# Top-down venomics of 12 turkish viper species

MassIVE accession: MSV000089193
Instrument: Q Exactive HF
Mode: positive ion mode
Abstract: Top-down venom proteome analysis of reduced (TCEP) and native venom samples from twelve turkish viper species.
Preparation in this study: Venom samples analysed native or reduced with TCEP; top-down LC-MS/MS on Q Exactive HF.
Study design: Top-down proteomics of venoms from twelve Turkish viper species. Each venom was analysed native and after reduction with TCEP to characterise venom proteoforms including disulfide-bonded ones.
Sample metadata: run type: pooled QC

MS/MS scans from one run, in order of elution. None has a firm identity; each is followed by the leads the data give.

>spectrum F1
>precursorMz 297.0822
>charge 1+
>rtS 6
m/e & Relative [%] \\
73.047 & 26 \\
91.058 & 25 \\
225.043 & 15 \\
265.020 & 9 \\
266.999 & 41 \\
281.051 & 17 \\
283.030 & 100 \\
Reads as iron adduct ion (FeC10H25O4S+). Confidence 0.68.

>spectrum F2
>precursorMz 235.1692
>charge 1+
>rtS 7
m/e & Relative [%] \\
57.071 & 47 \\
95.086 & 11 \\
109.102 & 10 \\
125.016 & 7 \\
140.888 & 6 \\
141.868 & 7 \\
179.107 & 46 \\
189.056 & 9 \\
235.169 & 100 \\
Tentatively 3,5-Ditert-butyl-4-hydroxybenzaldehyde, CC(C)(C)c1cc(C=O)cc(C(C)(C)C)c1O or a related isomer (C15H22O2, [M+H]+). Confidence 0.56.
Peaks:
235.169 C15H23O2+ (precursor)
179.107 C11H15O2+ (loss of C4H8)
109.102 C8H13+
95.086 C7H11+
57.071 C4H9+
Ranked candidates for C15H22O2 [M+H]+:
3,5-Ditert-butyl-4-hydroxybenzaldehyde, CC(C)(C)c1cc(C=O)cc(C(C)(C)C)c1O: 0.42
3,5-Di-tert-butylsalicylaldehyde, CC(C)(C)c1cc(C=O)c(O)c(C(C)(C)C)c1: 0.06
other: 0.52

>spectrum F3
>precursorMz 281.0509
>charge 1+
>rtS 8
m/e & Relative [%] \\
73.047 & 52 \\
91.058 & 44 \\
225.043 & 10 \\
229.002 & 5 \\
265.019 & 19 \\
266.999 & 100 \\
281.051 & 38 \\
Reads as siloxane background ion. Confidence 0.95.

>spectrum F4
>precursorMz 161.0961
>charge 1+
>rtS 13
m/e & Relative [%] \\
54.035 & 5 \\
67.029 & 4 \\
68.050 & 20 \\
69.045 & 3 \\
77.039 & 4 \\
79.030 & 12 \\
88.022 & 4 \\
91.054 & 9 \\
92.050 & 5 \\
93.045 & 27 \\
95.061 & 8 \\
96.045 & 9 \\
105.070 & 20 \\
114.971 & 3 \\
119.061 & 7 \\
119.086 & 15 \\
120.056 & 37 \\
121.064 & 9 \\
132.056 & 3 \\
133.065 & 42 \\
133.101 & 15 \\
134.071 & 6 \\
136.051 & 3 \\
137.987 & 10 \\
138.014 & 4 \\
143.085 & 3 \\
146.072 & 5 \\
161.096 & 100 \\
Best ion formula, uncertain: C11H13O+.

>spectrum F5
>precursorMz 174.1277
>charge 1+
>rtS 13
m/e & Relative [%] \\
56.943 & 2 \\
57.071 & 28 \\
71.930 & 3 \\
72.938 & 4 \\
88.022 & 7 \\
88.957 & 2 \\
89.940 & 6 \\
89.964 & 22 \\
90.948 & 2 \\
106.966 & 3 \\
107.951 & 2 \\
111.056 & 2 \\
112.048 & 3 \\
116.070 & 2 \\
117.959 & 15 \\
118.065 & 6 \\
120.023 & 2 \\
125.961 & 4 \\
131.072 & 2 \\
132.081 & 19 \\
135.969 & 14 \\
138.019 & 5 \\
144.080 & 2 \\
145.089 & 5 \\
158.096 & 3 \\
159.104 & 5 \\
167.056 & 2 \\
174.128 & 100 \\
[M+H]+ of C12H15N, probably 2,2,4-Trimethyl-1,2-dihydroquinoline, CC1=CC(C)(C)Nc2ccccc21.

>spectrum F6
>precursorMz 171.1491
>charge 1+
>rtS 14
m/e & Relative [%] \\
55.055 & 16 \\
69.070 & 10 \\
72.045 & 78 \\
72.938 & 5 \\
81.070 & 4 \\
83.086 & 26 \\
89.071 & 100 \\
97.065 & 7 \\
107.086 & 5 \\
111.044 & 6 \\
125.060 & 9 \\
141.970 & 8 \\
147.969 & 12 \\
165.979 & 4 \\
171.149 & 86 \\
[M+H]+ of C9H18N2O; best candidate, uncertain: 3-Cyclohexyl-1,1-dimethylurea, CN(C)C(=O)NC1CCCCC1. Confidence 0.63.
Peaks:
171.149 C9H19N2O+ (precursor)
107.086 C8H11+ (loss of CH8N2O)
97.065 C6H9O+ (loss of C3H10N2)
89.071 C3H9N2O+ (loss of C6H10)
83.086 C6H11+ (loss of C3H8N2O)
81.070 C6H9+ (loss of C3H10N2O)
72.045 C3H6NO+ (loss of C6H13N)
69.070 C5H9+
55.055 C4H7+
Ranked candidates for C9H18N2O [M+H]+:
3-Cyclohexyl-1,1-dimethylurea, CN(C)C(=O)NC1CCCCC1: 0.63
other: 0.37

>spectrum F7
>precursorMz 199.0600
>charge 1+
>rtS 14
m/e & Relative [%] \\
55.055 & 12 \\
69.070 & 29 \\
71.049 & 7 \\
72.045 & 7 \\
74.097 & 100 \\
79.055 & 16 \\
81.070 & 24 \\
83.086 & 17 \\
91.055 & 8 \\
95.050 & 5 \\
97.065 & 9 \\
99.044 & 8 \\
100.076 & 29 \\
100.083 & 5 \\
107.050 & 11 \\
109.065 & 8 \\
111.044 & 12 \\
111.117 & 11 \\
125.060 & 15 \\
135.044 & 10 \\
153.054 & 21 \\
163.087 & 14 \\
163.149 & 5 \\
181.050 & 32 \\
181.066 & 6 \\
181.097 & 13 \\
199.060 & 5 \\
Ion formula C9H11O5+; adduct and structure open. Confidence 0.99.
Peaks:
199.060 C9H11O5+ (precursor)
181.050 C9H9O4+ (loss of H2O)
153.054 C8H9O3+ (loss of CH2O2)
135.044 C8H7O2+ (loss of CH2O2 + H2O)
125.060 C7H9O2+ (loss of C2H2O3)
111.044 C6H7O2+ (loss of C3H4O3)
109.065 C7H9O+ (loss of C2H2O4)
107.050 C7H7O+ (loss of C2H4O4)
99.044 C5H7O2+
97.065 C6H9O+
95.050 C6H7O+
91.055 C7H7+
83.086 C6H11+
81.070 C6H9+
79.055 C6H7+
71.049 C4H7O+
69.070 C5H9+
55.055 C4H7+

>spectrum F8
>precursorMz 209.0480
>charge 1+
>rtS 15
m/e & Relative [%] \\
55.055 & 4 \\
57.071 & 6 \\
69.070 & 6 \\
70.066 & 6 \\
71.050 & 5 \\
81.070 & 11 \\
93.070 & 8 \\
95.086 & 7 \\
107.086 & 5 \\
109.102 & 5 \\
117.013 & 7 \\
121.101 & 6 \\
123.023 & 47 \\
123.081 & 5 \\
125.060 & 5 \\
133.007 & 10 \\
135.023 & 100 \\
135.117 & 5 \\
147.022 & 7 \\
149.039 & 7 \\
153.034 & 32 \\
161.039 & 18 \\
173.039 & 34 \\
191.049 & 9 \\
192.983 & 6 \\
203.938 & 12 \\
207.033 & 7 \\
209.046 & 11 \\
Reads as calcium adduct ion (CaC9H13O3+). Confidence 0.57.

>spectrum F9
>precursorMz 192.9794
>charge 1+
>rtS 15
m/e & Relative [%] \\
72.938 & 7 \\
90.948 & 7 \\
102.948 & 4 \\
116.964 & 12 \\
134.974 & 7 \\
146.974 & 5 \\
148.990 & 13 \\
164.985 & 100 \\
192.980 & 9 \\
Reads as inorganic or metal-containing ion. Confidence 0.80.

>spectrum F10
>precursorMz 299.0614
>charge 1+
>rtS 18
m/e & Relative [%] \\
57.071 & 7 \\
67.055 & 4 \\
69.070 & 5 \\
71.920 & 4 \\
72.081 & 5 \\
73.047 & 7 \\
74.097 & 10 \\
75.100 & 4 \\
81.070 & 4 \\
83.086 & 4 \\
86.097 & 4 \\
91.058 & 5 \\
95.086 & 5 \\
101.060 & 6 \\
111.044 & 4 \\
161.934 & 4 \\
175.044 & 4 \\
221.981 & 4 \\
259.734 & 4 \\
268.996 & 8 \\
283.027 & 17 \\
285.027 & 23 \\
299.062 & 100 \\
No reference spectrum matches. No formula scored well. Small ions: 95.086 C7H11+, 86.097 C5H12N+, 83.086 C6H11+, 81.070 C6H9+, 74.097 C4H12N+, 72.081 C4H10N+, 69.070 C5H9+, 67.055 C5H7+, 57.071 C4H9+. Often a marker: 86.097 (leucine or isoleucine immonium); isomers are possible.

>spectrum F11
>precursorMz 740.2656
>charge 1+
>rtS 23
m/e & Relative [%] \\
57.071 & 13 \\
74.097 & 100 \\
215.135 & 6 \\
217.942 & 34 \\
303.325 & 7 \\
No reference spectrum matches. No formula scored well. Small ions: 74.097 C4H12N+, 57.071 C4H9+.

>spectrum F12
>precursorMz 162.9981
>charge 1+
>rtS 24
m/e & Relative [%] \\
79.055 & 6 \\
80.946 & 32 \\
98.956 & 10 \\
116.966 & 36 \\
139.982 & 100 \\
Reads as inorganic or metal-containing ion. Confidence 0.80.

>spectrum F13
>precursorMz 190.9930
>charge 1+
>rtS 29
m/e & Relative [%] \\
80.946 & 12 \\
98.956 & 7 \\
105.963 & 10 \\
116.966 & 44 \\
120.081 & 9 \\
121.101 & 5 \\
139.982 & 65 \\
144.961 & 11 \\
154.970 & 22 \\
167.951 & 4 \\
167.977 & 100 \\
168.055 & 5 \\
Reads as inorganic or metal-containing ion. Confidence 0.80.

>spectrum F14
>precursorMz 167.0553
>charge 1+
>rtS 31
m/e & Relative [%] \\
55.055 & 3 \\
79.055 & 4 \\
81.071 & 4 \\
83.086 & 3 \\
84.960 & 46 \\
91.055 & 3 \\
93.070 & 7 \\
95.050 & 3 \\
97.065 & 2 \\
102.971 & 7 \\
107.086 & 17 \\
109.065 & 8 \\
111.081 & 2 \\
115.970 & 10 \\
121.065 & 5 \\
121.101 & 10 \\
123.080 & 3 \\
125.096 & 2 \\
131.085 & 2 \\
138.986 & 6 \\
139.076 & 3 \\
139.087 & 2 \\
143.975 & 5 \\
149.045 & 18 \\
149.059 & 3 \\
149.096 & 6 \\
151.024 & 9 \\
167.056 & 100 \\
Best ion formula, uncertain: C5H11O6+. The call may need more than this one scan.

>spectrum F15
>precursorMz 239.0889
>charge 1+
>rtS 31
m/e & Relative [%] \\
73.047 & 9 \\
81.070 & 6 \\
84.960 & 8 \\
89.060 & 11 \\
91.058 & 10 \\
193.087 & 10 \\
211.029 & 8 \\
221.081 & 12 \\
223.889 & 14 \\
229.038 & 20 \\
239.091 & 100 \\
Ion formula C10H16NaO5+; adduct and structure open. This ion alone may not settle the call.

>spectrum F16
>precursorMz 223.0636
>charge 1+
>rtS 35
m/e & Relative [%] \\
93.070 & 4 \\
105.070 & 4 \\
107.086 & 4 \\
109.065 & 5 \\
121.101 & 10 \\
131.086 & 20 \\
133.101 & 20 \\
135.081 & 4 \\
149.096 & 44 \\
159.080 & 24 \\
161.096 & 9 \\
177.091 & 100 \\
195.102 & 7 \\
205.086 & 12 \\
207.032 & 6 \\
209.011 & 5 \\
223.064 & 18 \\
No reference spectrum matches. No formula scored well. Small ions: 131.086 C10H11+.

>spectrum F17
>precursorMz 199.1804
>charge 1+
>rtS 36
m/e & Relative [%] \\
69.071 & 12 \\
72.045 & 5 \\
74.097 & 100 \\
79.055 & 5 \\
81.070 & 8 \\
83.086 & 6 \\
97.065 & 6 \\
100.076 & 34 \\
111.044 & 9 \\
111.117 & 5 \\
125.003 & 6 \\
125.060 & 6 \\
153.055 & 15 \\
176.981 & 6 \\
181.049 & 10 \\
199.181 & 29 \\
Ion C11H23N2O+, likely [M+H]+ of C11H22N2O; structure open. Class: Organic carbonic acids and derivatives. Confidence 0.89.
Peaks:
199.181 C11H23N2O+ (precursor)
111.117 C8H15+ (loss of C3H8N2O)
100.076 C5H10NO+ (loss of C6H13N)
97.065 C6H9O+
83.086 C6H11+
81.070 C6H9+
79.055 C6H7+
74.097 C4H12N+
72.045 C3H6NO+
69.071 C5H9+
Ranked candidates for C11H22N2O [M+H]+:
3-cyclohexyl-1,1-diethylurea, CCN(CC)C(=O)NC1CCCCC1: 0.20
other: 0.80

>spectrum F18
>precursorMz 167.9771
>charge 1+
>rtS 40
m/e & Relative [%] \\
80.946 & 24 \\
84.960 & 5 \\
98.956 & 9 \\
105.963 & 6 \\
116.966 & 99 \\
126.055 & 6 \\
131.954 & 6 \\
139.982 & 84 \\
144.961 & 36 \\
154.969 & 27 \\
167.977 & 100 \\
Reads as inorganic or metal-containing ion. Confidence 0.80.

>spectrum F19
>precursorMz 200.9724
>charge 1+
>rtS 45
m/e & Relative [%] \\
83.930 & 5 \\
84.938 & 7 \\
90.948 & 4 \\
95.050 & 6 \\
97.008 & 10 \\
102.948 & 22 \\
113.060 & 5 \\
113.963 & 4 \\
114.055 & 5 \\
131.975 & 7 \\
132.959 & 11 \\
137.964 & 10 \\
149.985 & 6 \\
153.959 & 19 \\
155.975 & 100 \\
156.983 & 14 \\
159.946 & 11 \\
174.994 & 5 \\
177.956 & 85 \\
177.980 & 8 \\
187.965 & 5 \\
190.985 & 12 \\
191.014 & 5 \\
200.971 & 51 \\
Reads as inorganic or metal-containing ion. Confidence 0.80.
